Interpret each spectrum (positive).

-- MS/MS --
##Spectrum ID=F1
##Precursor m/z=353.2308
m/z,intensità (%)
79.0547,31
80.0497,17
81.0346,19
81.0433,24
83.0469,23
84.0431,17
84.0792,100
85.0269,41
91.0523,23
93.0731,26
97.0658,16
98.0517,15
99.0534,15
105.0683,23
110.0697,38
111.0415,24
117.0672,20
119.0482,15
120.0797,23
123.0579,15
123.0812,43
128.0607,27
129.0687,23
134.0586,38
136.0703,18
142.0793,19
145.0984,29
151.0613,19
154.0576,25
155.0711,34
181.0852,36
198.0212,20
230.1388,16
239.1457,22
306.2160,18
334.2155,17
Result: Low-mass fragments fit 123.0812 C8H11O+, 84.0792 C5H10N+, 80.0497 C5H6N+, 79.0547 C6H7+. No confident formula. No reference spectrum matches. Eluted at 147 s.

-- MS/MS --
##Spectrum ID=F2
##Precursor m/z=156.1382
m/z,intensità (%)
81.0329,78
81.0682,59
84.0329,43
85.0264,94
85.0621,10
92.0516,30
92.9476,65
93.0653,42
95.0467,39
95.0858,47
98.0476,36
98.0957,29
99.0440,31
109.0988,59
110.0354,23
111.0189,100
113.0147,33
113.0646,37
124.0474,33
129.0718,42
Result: Main product ions: 98.0957 C6H12N+, 95.0858 C7H11+, 81.0682 C6H9+, 81.0329 C5H5O+. Ion formula probably C9H18NO+. Some main peaks are unassigned, so the spectrum may be mixed. Eluted at 150 s.

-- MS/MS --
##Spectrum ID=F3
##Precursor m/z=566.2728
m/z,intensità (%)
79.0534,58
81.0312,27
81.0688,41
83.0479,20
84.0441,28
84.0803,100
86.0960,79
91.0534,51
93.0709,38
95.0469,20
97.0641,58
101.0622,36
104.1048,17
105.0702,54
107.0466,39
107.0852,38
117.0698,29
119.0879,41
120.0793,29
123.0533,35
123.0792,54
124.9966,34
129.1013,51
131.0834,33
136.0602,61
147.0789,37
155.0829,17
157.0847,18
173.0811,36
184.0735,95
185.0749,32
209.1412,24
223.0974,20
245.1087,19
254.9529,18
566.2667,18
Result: Low-mass fragments fit 117.0698 C9H9+, 107.0852 C8H11+, 105.0702 C8H9+, 86.0960 C5H12N+, 84.0803 C5H10N+. No confident formula. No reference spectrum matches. Eluted at 154 s.

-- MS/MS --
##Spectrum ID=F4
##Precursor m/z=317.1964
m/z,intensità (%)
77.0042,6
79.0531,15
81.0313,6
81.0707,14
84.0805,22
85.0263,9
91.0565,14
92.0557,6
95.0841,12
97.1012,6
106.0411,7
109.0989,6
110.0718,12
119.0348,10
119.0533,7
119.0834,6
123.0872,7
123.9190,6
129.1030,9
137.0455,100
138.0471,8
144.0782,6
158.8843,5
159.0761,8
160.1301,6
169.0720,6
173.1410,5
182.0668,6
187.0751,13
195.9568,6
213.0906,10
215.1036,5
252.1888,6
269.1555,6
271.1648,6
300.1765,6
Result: Low-mass fragments fit 97.1012 C7H13+, 84.0805 C5H10N+, 81.0707 C6H9+. No confident formula. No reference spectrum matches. Eluted at 157 s.

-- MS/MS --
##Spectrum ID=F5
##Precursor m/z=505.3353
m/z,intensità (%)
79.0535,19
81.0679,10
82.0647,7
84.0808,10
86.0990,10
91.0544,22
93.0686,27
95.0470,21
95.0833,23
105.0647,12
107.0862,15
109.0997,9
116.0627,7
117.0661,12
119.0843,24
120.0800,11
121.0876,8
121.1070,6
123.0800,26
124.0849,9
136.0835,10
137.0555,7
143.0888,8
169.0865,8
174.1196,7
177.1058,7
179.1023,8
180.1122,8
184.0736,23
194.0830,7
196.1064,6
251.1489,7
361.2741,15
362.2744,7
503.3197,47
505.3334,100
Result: Low-mass fragments fit 120.0800 C8H10N+, 107.0862 C8H11+, 105.0647 C3H9N2O2+, 91.0544 C7H7+, 84.0808 C5H10N+. No confident formula. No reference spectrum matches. Eluted at 157 s.

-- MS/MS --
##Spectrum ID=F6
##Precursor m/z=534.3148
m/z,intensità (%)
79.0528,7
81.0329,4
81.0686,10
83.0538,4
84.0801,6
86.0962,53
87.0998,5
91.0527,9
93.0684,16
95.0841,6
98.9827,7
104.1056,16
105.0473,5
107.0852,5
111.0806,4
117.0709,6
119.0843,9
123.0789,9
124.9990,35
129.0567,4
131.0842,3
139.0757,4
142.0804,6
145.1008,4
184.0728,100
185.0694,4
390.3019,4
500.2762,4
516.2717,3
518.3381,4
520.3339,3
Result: Fragment formulas: 104.1056 C5H14NO+, 93.0684 C7H9+, 86.0962 C5H12N+. Tentatively the lipid PC 18:2 (C26H48NO8P, [M+H]+). Eluted at 160 s.

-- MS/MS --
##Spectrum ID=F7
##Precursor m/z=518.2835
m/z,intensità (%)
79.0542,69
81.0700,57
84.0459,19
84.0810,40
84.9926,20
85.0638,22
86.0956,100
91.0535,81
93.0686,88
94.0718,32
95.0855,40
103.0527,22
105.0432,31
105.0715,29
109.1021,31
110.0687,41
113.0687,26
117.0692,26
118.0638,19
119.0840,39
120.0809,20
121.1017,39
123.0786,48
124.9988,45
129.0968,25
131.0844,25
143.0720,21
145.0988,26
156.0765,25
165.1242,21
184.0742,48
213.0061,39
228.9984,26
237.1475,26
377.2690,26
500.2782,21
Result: Ion formula probably C25H45NO8P+. This ion alone may not settle the call. Eluted at 161 s.

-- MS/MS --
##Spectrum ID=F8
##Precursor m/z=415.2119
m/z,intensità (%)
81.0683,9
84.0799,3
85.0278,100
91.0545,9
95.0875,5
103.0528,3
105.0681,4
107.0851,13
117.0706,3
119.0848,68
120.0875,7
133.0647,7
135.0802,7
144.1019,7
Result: Likely formula C24H30O6 ([M+H]+, ion C24H31O6+). This scan alone may not settle the call. Eluted at 170 s.

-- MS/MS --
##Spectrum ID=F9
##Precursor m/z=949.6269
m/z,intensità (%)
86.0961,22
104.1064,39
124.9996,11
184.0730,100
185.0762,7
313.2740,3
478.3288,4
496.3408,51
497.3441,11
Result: Low-mass fragments fit 104.1064 C5H14NO+, 86.0961 C5H12N+. No confident formula. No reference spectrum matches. Eluted at 179 s.

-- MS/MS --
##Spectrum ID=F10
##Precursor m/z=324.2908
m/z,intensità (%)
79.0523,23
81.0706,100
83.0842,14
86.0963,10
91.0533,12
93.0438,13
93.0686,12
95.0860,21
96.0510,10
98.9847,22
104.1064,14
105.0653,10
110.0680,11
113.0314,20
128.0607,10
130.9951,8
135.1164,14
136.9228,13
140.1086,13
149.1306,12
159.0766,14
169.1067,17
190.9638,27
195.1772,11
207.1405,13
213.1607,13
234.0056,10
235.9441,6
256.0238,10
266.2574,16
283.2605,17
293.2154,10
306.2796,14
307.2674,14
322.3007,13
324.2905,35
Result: Precursor loses H2O to 306.2796. Fragment formulas: 283.2605 C18H35O2+, 135.1164 C10H15+, 104.1064 C5H14NO+, 95.0860 C7H11+, 83.0842 C6H11+, 81.0706 C6H9+. Tentatively the lipid NAE 18:2 (C20H37NO2, [M+H]+). Eluted at 203 s.

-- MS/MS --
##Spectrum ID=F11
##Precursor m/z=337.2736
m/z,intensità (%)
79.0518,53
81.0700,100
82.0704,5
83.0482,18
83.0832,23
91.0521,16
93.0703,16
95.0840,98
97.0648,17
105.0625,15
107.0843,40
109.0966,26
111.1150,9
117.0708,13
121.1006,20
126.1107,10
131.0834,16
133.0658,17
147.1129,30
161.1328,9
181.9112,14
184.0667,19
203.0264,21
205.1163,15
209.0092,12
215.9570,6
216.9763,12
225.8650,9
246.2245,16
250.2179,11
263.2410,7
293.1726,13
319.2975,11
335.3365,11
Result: Low-mass fragments fit 161.1328 C12H17+, 121.1006 C9H13+, 111.1150 C8H15+, 93.0703 C7H9+, 81.0700 C6H9+. No confident formula. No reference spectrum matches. Eluted at 214 s.

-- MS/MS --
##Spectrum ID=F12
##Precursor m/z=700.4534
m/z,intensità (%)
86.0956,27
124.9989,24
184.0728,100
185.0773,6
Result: Ion formula probably C35H68NNaO9P+. Likely class: Glycerophospholipids. This ion alone may not settle the call. Eluted at 221 s.

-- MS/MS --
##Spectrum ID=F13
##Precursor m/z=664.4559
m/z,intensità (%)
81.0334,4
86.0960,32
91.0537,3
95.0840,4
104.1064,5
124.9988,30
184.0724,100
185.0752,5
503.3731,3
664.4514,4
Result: Likely the lipid PC 26:1;O (C34H66NO9P, [M+H]+). Eluted at 226 s.

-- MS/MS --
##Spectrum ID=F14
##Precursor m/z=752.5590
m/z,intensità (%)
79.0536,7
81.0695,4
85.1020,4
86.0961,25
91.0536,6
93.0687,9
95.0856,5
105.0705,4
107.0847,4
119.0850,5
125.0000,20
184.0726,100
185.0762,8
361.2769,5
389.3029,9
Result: Ion formula probably C41H80NNaO7P+. This ion alone may not settle the call. Eluted at 229 s.

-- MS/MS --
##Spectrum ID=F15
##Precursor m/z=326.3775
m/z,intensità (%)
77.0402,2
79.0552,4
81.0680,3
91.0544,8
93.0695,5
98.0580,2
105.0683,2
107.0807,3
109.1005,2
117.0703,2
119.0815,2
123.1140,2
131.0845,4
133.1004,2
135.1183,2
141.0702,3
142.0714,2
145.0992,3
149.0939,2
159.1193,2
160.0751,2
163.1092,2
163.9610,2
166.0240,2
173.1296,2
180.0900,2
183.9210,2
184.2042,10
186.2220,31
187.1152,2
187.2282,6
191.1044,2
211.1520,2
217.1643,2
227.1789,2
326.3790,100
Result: Assigned ions: 186.2220 C12H28N+, 184.2042 C12H26N+. Ion formula probably C22H48N+. Likely class: Organonitrogen compounds. Eluted at 232 s.

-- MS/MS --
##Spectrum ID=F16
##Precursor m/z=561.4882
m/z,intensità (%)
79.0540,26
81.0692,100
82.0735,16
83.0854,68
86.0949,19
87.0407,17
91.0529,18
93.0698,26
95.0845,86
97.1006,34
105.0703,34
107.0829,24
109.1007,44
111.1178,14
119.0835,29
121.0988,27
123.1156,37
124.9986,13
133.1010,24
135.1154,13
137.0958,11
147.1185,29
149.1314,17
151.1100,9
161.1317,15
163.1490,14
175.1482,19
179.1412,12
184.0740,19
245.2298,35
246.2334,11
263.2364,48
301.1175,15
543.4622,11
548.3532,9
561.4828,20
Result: Low-mass fragments fit 109.1007 C8H13+, 105.0703 C8H9+, 97.1006 C7H13+, 83.0854 C6H11+, 81.0692 C6H9+. No confident formula. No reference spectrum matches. Eluted at 237 s.

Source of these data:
Organism: Mus musculus
Mass spectrometer: maXis
Health: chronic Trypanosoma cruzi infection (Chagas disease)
Material: heart tissue
Project: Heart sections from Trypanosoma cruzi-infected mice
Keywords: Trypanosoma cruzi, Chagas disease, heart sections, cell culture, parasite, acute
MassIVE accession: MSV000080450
